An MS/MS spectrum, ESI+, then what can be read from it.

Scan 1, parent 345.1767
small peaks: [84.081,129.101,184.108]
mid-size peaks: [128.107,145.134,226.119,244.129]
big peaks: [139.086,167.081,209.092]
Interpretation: Best ion formula, uncertain: C14H25N4O6+. Elutes at 0.3 min.
Assigned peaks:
m/z 84.081 C5H10N+
m/z 128.107 C7H14NO+
m/z 139.086 C7H11N2O+
m/z 145.134 C7H17N2O+
m/z 167.081 C8H11N2O2+
m/z 184.108 C8H14N3O2+
m/z 226.119 C10H16N3O3+
m/z 244.129 C10H18N3O4+

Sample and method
Source: Homo sapiens
MS platform: maXis
Study design: Untargeted LC-MS/MS of human fecal swab extracts to test swab collection and wash extraction for a feeding study. Samples are fecal swabs, run with extraction blanks and standard mixes.
Preparation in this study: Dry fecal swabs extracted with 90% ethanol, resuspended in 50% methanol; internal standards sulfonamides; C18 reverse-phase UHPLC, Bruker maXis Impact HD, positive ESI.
Material: feces (swab extract)
Method: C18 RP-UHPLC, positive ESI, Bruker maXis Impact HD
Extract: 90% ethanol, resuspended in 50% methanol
Study: feeding study
Tags: human, fecal, swab wash test
Accession: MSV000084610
